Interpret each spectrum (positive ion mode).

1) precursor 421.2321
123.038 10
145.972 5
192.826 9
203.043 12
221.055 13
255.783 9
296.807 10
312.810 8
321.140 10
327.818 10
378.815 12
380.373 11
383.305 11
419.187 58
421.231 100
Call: Assigned ions: 321.140 C12H27NaO6P+, 203.043 C6H13NaO4P+. Ion formula probably C18H39NaO7P+. It comes off at 4.6 min.

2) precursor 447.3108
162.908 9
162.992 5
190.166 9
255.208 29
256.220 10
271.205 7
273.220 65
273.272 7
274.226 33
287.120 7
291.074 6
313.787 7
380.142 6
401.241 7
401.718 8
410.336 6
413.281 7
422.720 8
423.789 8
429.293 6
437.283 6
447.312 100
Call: Fragment formulas: 273.220 C19H29O+, 271.205 C19H27O+, 255.208 C19H27+. Ion formula probably C27H43O5+. Confidence 0.56. It comes off at 4.6 min.
Ranked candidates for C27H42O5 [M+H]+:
  CC1COC2(OC3CC4C5CCC6CC(O)CCC6(C)C5CCC4(C)C3C2C)C(O)C1=O 0.15
  not listed 0.85

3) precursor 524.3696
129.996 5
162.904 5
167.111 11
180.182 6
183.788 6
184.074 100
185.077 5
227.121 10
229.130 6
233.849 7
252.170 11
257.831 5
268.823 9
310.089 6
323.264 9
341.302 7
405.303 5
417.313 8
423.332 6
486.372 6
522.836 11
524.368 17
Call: Fragments: 417.313 C23H46O4P+, 405.303 C25H41O4+, 341.302 C21H41O3+, 252.170 C11H27NO3P+. Ion formula probably C26H55NO7P+. Likely class: Glycerophospholipids. Confidence 0.58. It comes off at 4.6 min.

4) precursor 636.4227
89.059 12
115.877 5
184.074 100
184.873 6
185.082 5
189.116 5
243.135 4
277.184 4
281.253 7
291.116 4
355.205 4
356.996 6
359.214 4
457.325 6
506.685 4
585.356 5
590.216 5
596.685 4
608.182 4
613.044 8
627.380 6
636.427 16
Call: Ion formula probably C32H63NO9P+. Likely class: Glycerophospholipids. Confidence 0.55. It comes off at 4.8 min.

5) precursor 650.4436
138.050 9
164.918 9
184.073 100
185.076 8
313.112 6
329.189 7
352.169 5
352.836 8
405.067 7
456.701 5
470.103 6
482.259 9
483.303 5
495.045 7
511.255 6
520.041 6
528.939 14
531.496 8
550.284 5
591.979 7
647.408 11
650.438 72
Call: Peaks explained: 483.303 C23H48O8P+, 184.073 C5H15NO4P+. Tentatively the lipid PC 25:1;O (C33H64NO9P, [M+H]+). Confidence 0.58. It comes off at 4.9 min.

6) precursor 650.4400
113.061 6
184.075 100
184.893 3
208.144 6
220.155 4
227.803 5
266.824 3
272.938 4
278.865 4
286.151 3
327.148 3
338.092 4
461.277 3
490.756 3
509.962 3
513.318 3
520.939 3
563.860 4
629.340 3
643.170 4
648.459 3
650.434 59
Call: Likely the lipid PC 25:1;O (C33H64NO9P, [M+H]+). Confidence 0.74. It comes off at 4.9 min.

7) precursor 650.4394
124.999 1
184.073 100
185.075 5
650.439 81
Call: Tentatively the lipid PC 25:1;O (C33H64NO9P, [M+H]+). Confidence 0.54. It comes off at 4.9 min.

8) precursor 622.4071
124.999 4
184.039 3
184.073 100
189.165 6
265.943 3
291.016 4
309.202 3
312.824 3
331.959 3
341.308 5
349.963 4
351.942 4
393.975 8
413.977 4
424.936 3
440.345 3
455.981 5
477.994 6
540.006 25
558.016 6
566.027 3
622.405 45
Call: Fragment formulas: 189.165 C14H21+, 184.073 C5H15NO4P+, 124.999 C2H6O4P+. Tentatively the lipid PC 23:1;O (C31H60NO9P, [M+H]+). Confidence 0.56. It comes off at 4.9 min.

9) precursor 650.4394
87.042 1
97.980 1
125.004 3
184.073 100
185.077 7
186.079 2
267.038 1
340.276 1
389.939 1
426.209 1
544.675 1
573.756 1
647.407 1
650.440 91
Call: Tentatively the lipid PC 25:1;O (C33H64NO9P, [M+H]+). Confidence 0.54. It comes off at 4.9 min.

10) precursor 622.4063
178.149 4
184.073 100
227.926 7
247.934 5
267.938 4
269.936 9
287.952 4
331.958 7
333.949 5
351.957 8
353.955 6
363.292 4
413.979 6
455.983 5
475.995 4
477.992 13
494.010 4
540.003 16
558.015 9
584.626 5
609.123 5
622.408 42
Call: Tentatively the lipid PC 23:1;O (C31H60NO9P, [M+H]+). Confidence 0.56. It comes off at 4.9 min.

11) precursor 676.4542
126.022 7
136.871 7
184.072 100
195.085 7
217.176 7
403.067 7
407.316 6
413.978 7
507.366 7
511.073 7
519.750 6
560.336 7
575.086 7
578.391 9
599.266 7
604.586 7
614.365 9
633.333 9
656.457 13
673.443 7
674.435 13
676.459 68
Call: Fragment formulas: 578.391 C33H57NO5P+, 560.336 C28H51NO8P+, 507.366 C30H51O6+, 407.316 C25H43O4+, 195.085 C7H15O6+, 184.072 C5H15NO4P+. Ion formula probably C35H67NO9P+. Likely class: Glycerophospholipids. Confidence 0.74. It comes off at 4.9 min.

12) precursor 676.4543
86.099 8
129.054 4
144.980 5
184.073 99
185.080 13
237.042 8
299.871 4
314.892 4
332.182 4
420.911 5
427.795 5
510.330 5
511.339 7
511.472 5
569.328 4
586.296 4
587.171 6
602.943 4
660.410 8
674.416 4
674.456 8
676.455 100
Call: Peaks explained: 511.472 C32H63O4+, 185.080 C9H13O4+, 184.073 C5H15NO4P+. Ion formula probably C35H67NO9P+. Likely class: Glycerophospholipids. Confidence 0.74. It comes off at 4.9 min.

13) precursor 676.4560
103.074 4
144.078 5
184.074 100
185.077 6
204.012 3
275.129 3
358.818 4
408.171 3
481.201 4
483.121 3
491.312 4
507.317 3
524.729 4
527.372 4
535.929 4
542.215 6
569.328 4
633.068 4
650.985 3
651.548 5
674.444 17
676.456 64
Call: Fragments: 184.074 C5H15NO4P+, 103.074 C5H11O2+. Ion formula probably C35H67NO9P+. Likely class: Glycerophospholipids. Confidence 0.74. It comes off at 5.0 min.

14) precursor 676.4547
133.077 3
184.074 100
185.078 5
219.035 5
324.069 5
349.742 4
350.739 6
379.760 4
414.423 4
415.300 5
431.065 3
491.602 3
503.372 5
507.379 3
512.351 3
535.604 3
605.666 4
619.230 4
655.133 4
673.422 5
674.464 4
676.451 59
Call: Assigned ions: 415.300 C23H44O4P+, 184.074 C5H15NO4P+. Ion formula probably C35H67NO9P+. Likely class: Glycerophospholipids. Confidence 0.74. It comes off at 5.0 min.

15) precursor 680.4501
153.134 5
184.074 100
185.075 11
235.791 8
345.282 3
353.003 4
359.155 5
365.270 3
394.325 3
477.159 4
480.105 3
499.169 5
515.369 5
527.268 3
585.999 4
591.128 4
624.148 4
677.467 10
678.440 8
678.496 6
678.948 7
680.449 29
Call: Ion formula probably C34H67NO10P+. Likely class: Glycerophospholipids. Confidence 0.58. It comes off at 5.0 min.

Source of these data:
Organism or sample type: Homo sapiens
Instrument: maXis
Preparation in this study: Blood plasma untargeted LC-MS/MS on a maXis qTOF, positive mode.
Run details: time: 300 min after dosing; clinical group: before antibiotics; treatment: probe drugs (omeprazole, dextromethorphan, caffeine, midazolam); material: blood plasma
Title: INN - Drug Metabolism Blood
